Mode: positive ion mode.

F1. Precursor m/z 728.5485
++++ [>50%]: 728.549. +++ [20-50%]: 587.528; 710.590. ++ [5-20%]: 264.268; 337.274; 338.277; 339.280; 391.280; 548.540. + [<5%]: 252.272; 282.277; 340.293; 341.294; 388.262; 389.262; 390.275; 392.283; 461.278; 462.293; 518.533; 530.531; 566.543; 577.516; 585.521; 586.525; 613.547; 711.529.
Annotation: Best ion formula, uncertain: C41H77NO7P+. The selected precursor is its M+2 isotope peak. tR 6.8 min.

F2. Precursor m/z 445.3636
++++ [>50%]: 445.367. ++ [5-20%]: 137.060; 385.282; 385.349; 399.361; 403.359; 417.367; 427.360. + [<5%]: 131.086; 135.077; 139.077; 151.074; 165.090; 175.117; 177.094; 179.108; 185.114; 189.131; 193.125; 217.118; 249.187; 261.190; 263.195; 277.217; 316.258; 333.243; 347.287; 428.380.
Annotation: Best ion formula, uncertain: C29H49O3+. This scan alone may not settle the call. tR 6.4 min.

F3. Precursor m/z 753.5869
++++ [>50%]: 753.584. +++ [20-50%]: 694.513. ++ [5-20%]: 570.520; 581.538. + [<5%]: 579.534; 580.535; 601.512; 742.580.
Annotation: Ion C41H83N2NaO6P+, likely [M+Na]+ of C41H83N2O6P; structure open. Class: Sphingolipids. Confidence 0.85. tR 6.5 min.
Peak formulas, by exact mass: 694.513 C38H74NNaO6P+ loss of C3H9N; 753.584 precursor

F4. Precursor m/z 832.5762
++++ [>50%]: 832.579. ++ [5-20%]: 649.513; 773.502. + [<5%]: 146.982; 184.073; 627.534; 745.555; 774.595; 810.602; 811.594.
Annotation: Best ion formula, uncertain: C46H84NNaO8P+. Class: Glycerophospholipids. Confidence 0.80. tR 6.8 min.

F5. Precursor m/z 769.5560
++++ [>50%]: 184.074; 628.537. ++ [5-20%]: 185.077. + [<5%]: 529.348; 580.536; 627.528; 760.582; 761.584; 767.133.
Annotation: The ion is C43H79NO8P+. Class: Glycerophospholipids. The selected precursor is its M+1 isotope peak. Confidence 0.94. tR 6.7 min.

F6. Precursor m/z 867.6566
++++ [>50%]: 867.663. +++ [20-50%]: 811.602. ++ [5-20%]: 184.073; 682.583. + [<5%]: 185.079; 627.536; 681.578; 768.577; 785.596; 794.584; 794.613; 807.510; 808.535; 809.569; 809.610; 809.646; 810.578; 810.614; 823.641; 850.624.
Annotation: Ion C49H92N2O8P+, likely [M+NH4]+ of C49H88NO8P; structure open. Confidence 0.80. tR 7.0 min.
Peak formulas, by exact mass: 184.073 C5H15NO4P+; 809.610 C47H86O8P+ loss of C2H6N2; 809.646 C48H90O7P+ loss of CH2N2O; 811.602 C45H84N2O8P+ loss of C4H8; 867.663 precursor

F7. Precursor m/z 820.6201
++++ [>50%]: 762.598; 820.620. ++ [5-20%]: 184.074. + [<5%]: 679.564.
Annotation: Probably PC O-40:6, C48H86NO7P, as [M+H]+. Confidence 0.83. tR 7.1 min.
Peak formulas, by exact mass: 184.074 C5H15NO4P+; 762.598 C46H83O6P+•; 820.620 precursor

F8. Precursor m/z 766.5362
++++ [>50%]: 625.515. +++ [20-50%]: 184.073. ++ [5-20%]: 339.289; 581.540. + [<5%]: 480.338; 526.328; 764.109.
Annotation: The ion is C43H77NO8P+. tR 6.4 min.

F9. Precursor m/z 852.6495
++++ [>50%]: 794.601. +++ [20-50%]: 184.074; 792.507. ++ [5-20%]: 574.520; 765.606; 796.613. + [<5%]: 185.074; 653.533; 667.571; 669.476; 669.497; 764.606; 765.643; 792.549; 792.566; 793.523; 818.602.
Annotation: Best ion formula, uncertain: C49H91NO8P+. tR 7.1 min.

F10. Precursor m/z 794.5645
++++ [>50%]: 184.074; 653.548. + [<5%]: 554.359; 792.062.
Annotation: Best ion formula, uncertain: C45H81NO8P+. tR 6.9 min.

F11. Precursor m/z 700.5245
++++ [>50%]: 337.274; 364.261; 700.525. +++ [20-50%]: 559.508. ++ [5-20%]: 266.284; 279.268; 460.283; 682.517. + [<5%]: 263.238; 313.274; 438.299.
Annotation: Tentatively the lipid PE O-34:3 (C39H74NO7P, [M+H]+). Confidence 0.58. tR 6.7 min.
Peak formulas, by exact mass: 266.284 C18H36N+; 279.268 C19H35O+; 337.274 C21H37O3+; 364.261 C18H39NO4P+; 460.283 C23H43NO6P+; 559.508 C37H67O3+; 682.517 C39H73NO6P+ loss of H2O; 700.525 precursor

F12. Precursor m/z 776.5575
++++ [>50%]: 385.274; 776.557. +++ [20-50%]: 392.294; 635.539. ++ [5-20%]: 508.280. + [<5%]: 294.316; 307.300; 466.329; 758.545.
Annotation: Tentatively the lipid PE O-40:7 (C45H78NO7P, [M+H]+). Confidence 0.51. tR 7.2 min.
Peak formulas, by exact mass: 307.300 C21H39O+; 508.280 C27H43NO6P+; 758.545 C45H77NO6P+ loss of H2O; 776.557 precursor

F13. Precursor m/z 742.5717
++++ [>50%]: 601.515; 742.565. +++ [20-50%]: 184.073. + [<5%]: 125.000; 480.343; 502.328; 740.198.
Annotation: Ranked ion formulas (unconfirmed): C42H81NO7P+ 0.62. If right, neutral C42H80NO7P, [M+H]+. Under C42H81NO7P+: fragment formulas: 502.328 C26H49NO6P+, 184.073 C5H15NO4P+. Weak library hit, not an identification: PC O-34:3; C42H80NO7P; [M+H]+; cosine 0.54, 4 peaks. tR 6.5 min.

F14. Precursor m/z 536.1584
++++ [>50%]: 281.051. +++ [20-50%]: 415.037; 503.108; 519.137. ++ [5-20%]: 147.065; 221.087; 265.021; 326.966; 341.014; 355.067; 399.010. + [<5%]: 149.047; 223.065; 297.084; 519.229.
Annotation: Likely siloxane background ion. Confidence 0.95. tR 6.9 min.

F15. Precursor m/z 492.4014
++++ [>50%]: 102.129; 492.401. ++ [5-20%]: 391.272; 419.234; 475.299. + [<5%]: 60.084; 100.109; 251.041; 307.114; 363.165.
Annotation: Fragments with one fitting formula: 102.129 C6H16N+. Ranked ion formulas (unconfirmed): C30H54NO4+ 0.12. tR 7.4 min.

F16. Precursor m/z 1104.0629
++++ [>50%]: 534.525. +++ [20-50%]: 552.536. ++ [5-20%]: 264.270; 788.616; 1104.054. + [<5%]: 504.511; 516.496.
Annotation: Best ion formula, uncertain: C70H139N2O6+. Much of the strong signal is not assigned to this ion. tR 7.2 min.

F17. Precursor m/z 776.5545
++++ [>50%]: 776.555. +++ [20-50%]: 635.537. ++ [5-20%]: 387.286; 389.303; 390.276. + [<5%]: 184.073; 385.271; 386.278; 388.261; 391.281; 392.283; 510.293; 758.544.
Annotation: The ion is C45H79NO7P+. tR 6.7 min.

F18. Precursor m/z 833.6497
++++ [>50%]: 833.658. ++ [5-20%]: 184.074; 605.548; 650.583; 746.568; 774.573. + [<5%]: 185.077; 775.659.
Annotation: Best ion formula, uncertain: C47H91N2NaO6P+. tR 7.3 min.

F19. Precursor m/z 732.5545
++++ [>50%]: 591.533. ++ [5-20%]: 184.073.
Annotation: The ion is C40H79NO8P+. Class: Glycerophospholipids. Confidence 0.99. tR 7.0 min.
Peak formulas, by exact mass: 184.073 C5H15NO4P+; 591.533 C38H71O4+

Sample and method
Organism: Homo sapiens
Treatment: rest
Clinical group: scleroderma, high risk, normal pulmonary pressures
Material: plasma
Method: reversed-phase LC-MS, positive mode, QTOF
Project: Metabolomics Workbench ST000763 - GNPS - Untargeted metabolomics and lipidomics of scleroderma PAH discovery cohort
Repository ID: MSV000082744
